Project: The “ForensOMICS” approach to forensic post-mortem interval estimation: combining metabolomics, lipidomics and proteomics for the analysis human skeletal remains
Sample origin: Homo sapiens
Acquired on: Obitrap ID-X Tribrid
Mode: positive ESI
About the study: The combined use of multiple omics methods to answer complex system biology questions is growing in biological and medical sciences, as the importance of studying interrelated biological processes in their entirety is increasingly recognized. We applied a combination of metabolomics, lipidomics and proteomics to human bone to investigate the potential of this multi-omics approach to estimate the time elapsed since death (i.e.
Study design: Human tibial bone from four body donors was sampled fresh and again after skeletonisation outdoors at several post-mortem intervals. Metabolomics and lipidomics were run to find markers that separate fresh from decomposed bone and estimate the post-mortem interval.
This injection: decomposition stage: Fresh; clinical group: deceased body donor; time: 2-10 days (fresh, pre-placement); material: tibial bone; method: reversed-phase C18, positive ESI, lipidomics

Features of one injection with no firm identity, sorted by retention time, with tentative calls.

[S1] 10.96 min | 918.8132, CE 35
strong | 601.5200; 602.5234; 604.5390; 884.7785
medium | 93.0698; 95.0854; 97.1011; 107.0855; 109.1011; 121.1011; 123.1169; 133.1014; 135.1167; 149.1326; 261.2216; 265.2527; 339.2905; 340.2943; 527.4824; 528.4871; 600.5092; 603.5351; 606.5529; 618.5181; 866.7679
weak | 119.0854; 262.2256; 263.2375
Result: Composition C57H108NO7+; not identified further.

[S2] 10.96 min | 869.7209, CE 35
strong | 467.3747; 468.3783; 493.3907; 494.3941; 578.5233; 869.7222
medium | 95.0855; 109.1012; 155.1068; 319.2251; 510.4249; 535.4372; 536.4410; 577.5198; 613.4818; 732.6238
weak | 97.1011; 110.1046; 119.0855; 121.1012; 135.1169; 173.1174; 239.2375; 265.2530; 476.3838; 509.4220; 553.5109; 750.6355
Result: Ion formula probably C53H98NaO7+. The spectrum may be mixed.
Peak assignments: 869.7222 precursor | 613.4818 C37H66NaO5+ | 577.5198 C37H69O4+ | 535.4372 C33H59O5+ | 509.4220 C31H57O5+ | 493.3907 C30H53O5+ | 467.3747 C28H51O5+ | 319.2251 C18H32NaO3+ | 265.2530 C18H33O+ | 239.2375 C16H31O+ | 173.1174 C9H17O3+ | 155.1068 C9H15O2+ | 135.1169 C10H15+ | 121.1012 C9H13+ | 119.0855 C9H11+ | 109.1012 C8H13+ | 97.1011 C7H13+ | 95.0855 C7H11+

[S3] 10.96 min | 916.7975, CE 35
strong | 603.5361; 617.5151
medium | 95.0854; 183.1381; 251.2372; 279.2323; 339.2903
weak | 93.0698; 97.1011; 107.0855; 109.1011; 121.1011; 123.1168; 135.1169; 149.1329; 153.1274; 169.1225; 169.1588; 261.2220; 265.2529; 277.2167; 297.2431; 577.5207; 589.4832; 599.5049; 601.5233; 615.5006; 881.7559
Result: Ion formula probably C57H106NO7+.
Peak assignments: 617.5151 C39H69O5+ | 603.5361 C39H71O4+ | 339.2903 C21H39O3+ | 279.2323 C18H31O2+ | 251.2372 C17H31O+ | 183.1381 C11H19O2+ | 135.1169 C10H15+ | 121.1011 C9H13+ | 109.1011 C8H13+ | 95.0854 C7H11+

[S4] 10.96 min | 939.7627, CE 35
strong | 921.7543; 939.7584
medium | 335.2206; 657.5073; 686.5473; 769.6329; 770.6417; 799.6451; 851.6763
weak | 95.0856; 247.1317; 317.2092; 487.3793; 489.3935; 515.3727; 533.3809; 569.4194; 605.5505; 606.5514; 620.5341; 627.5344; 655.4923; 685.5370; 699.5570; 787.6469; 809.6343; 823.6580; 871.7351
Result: Ion formula probably C57H104NaO8+.
Peak assignments: 939.7584 precursor | 921.7543 C57H102NaO7+ loss of H2O | 851.6763 C52H92NaO7+ loss of C5H12O | 787.6469 C49H87O7+ loss of C8H17NaO | 699.5570 C44H75O6+ | 685.5370 C41H74NaO6+ | 655.4923 C39H68NaO6+ | 569.4194 C34H58NaO5+ | 533.3809 C30H54NaO6+ | 487.3793 C31H51O4+ | 317.2092 C18H30NaO3+ | 95.0856 C7H11+

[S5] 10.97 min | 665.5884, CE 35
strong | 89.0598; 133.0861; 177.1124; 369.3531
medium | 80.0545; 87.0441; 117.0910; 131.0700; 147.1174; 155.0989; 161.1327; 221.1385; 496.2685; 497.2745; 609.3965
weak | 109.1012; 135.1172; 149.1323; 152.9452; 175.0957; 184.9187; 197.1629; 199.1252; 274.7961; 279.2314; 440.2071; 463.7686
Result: C45H77O3+; most likely C45H76O3 as [M+H]+. No structure assigned.
Peak assignments: 369.3531 C27H45+ | 279.2314 C18H31O2+ | 161.1327 C12H17+ | 147.1174 C11H15+ | 131.0700 C6H11O3+ | 117.0910 C6H13O2+ | 109.1012 C8H13+ | 87.0441 C4H7O2+

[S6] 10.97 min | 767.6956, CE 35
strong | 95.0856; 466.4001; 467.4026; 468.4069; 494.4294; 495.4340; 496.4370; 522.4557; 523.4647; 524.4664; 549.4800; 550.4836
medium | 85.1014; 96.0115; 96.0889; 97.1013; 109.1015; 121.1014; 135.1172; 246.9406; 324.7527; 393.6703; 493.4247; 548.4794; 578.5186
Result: Ion formula probably C47H92NO6+. What was isolated is the M+1 isotope of that ion.

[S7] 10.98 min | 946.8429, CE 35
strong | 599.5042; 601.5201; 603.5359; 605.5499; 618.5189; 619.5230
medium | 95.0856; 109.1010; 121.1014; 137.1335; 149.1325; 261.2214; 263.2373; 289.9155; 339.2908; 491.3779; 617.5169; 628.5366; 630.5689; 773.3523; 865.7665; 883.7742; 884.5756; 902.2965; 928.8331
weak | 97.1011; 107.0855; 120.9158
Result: Ion formula probably C59H112NO7+.
Peak assignments: 928.8331 C59H110NO6+ loss of H2O | 883.7742 C57H103O6+ loss of C2H9NO | 865.7665 C57H101O5+ loss of C2H11NO2 | 630.5689 C37H76NO6+ | 617.5169 C39H69O5+ | 605.5499 C39H73O4+ | 603.5359 C39H71O4+ | 601.5201 C39H69O4+ | 339.2908 C21H39O3+ | 263.2373 C18H31O+ | 261.2214 C18H29O+ | 149.1325 C11H17+ | 137.1335 C10H17+ | 121.1014 C9H13+ | 109.1010 C8H13+ | 107.0855 C8H11+ | 95.0856 C7H11+

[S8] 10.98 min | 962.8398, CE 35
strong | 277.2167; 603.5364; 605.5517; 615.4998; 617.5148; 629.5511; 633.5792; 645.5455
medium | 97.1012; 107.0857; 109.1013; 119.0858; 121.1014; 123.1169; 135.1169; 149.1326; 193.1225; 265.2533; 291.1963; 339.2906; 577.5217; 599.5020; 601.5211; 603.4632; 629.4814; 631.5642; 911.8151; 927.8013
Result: Ion formula probably C59H112NO8+.
Peak assignments: 927.8013 C59H107O7+ loss of H2O + NH3 | 645.5455 C41H73O5+ | 633.5792 C41H77O4+ | 631.5642 C41H75O4+ | 629.5511 C41H73O4+ | 617.5148 C39H69O5+ | 605.5517 C39H73O4+ | 603.5364 C39H71O4+ | 601.5211 C39H69O4+ | 577.5217 C37H69O4+ | 339.2906 C21H39O3+ | 291.1963 C18H27O3+ | 277.2167 C18H29O2+ | 265.2533 C18H33O+ | 193.1225 C12H17O2+ | 149.1326 C11H17+ | 135.1169 C10H15+ | 123.1169 C9H15+ | 121.1014 C9H13+ | 119.0858 C9H11+ | 109.1013 C8H13+ | 107.0857 C8H11+ | 97.1012 C7H13+

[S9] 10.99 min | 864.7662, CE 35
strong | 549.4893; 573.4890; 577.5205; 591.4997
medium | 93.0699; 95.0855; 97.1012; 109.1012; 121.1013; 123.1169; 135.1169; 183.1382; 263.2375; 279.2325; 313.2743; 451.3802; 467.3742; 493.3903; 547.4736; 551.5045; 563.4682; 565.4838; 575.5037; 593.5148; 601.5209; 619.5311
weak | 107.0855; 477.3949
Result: Ion formula probably C53H102NO7+.
Peak assignments: 619.5311 C39H71O5+ | 593.5148 C37H69O5+ | 591.4997 C37H67O5+ | 577.5205 C37H69O4+ | 575.5037 C37H67O4+ | 565.4838 C35H65O5+ | 563.4682 C35H63O5+ | 551.5045 C35H67O4+ | 549.4893 C35H65O4+ | 547.4736 C35H63O4+ | 493.3903 C30H53O5+ | 477.3949 C30H53O4+ | 467.3742 C28H51O5+ | 451.3802 C28H51O4+ | 313.2743 C19H37O3+ | 279.2325 C18H31O2+ | 263.2375 C18H31O+ | 183.1382 C11H19O2+ | 135.1169 C10H15+ | 123.1169 C9H15+ | 121.1013 C9H13+ | 109.1012 C8H13+ | 107.0855 C8H11+ | 97.1012 C7H13+ | 95.0855 C7H11+ | 93.0699 C7H9+

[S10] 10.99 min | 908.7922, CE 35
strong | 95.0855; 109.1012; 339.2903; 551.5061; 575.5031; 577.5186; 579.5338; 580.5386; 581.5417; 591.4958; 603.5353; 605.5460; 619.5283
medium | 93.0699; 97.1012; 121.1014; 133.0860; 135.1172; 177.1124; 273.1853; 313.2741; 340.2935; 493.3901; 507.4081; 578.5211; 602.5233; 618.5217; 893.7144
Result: Ion formula probably C55H106NO8+.
Peak assignments: 619.5283 C39H71O5+ | 618.5217 C39H70O5+• | 603.5353 C39H71O4+ | 579.5338 C37H71O4+ | 577.5186 C37H69O4+ | 575.5031 C37H67O4+ | 551.5061 C35H67O4+ | 493.3901 C30H53O5+ | 339.2903 C21H39O3+ | 313.2741 C19H37O3+ | 273.1853 C18H25O2+ | 135.1172 C10H15+ | 121.1014 C9H13+ | 109.1012 C8H13+ | 97.1012 C7H13+ | 95.0855 C7H11+ | 93.0699 C7H9+

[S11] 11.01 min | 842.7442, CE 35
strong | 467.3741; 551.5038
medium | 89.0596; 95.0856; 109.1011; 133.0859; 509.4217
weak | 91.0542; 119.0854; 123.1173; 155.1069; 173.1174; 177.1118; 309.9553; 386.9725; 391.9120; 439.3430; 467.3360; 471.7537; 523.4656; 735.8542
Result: Low-mass fragments fit 109.1011 C8H13+, 95.0856 C7H11+, 89.0596 C4H9O2+.

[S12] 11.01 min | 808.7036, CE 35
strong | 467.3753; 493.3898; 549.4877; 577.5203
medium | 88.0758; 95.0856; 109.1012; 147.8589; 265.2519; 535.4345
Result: Ion formula probably C49H94NO7+.
Peak assignments: 577.5203 C37H69O4+ | 549.4877 C35H65O4+ | 535.4345 C33H59O5+ | 493.3898 C30H53O5+ | 467.3753 C28H51O5+ | 265.2519 C18H33O+ | 109.1012 C8H13+ | 95.0856 C7H11+

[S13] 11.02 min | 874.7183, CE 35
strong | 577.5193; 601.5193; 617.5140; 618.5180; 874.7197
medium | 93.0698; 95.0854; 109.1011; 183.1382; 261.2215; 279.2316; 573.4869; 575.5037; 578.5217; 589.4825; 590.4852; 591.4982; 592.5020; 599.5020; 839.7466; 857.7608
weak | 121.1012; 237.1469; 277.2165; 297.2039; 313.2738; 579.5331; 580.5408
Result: Low-mass fragments fit 121.1012 C9H13+, 109.1011 C8H13+, 95.0854 C7H11+, 93.0698 C7H9+. The spectrum may be mixed.

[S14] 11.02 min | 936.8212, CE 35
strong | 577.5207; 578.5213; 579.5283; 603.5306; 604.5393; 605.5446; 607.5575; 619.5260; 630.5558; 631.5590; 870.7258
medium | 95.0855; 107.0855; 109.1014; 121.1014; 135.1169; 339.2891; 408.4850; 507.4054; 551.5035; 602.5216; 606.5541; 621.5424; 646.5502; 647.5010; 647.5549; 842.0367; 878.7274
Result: Ion formula probably C57H110NO8+.

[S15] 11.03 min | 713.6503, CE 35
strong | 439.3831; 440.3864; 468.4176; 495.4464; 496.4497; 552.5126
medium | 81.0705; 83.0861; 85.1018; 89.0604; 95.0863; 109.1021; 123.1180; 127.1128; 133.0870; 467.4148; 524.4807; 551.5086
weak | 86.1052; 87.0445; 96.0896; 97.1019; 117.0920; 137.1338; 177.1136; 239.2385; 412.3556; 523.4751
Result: Ion formula probably C43H86NO6+. The spectrum may be mixed.

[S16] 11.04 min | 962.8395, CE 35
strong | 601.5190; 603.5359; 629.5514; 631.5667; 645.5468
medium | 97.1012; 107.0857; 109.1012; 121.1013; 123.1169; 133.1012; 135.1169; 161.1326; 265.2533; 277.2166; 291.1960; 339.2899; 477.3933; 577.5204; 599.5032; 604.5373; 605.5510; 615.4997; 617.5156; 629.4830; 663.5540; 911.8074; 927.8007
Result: Ion formula probably C59H112NO8+.
Peak assignments: 927.8007 C59H107O7+ loss of H2O + NH3 | 663.5540 C41H75O6+ | 645.5468 C41H73O5+ | 631.5667 C41H75O4+ | 629.5514 C41H73O4+ | 617.5156 C39H69O5+ | 605.5510 C39H73O4+ | 603.5359 C39H71O4+ | 601.5190 C39H69O4+ | 577.5204 C37H69O4+ | 477.3933 C30H53O4+ | 339.2899 C21H39O3+ | 291.1960 C18H27O3+ | 277.2166 C18H29O2+ | 265.2533 C18H33O+ | 161.1326 C12H17+ | 135.1169 C10H15+ | 123.1169 C9H15+ | 121.1013 C9H13+ | 109.1012 C8H13+ | 107.0857 C8H11+ | 97.1012 C7H13+

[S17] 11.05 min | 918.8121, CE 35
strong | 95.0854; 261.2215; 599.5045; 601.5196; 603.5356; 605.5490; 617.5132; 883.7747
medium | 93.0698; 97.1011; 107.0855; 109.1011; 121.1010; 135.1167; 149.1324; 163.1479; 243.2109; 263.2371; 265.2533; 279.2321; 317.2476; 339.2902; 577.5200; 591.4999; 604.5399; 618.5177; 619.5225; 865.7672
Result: C57H108NO7+; most likely C57H104O7 as [M+NH4]+. No structure assigned. Likely class: Glycerolipids.
Peak assignments: 883.7747 C57H103O6+ loss of H2O + NH3 | 865.7672 C57H101O5+ loss of 2 H2O + NH3 | 617.5132 C39H69O5+ | 605.5490 C39H73O4+ | 603.5356 C39H71O4+ | 601.5196 C39H69O4+ | 591.4999 C37H67O5+ | 577.5200 C37H69O4+ | 339.2902 C21H39O3+ | 317.2476 C21H33O2+ | 279.2321 C18H31O2+ | 265.2533 C18H33O+ | 263.2371 C18H31O+ | 261.2215 C18H29O+ | 243.2109 C18H27+ | 163.1479 C12H19+ | 149.1324 C11H17+ | 135.1167 C10H15+ | 121.1010 C9H13+ | 109.1011 C8H13+ | 107.0855 C8H11+ | 97.1011 C7H13+ | 95.0854 C7H11+ | 93.0698 C7H9+

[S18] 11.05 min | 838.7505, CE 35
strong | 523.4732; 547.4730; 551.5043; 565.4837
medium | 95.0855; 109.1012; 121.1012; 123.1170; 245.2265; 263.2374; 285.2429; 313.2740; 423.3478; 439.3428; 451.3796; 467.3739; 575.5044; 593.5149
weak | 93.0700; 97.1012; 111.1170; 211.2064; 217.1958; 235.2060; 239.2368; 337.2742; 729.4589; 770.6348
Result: Ion formula probably C51H100NO7+.
Peak assignments: 593.5149 C37H69O5+ | 565.4837 C35H65O5+ | 551.5043 C35H67O4+ | 523.4732 C33H63O4+ | 467.3739 C28H51O5+ | 451.3796 C28H51O4+ | 439.3428 C26H47O5+ | 423.3478 C26H47O4+ | 313.2740 C19H37O3+ | 285.2429 C17H33O3+ | 263.2374 C18H31O+ | 245.2265 C18H29+ | 239.2368 C16H31O+ | 235.2060 C16H27O+ | 123.1170 C9H15+ | 121.1012 C9H13+ | 109.1012 C8H13+ | 97.1012 C7H13+ | 95.0855 C7H11+

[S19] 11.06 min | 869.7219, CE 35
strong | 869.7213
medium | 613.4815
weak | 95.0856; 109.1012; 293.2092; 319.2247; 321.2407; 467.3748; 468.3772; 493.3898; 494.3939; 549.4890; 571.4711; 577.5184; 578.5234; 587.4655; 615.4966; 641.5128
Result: Ion formula probably C53H98NaO7+.
Peak assignments: 869.7213 precursor | 641.5128 C39H70NaO5+ | 613.4815 C37H66NaO5+ | 549.4890 C35H65O4+ | 493.3898 C30H53O5+ | 467.3748 C28H51O5+ | 321.2407 C18H34NaO3+ | 319.2247 C18H32NaO3+ | 293.2092 C16H30NaO3+ | 109.1012 C8H13+ | 95.0856 C7H11+
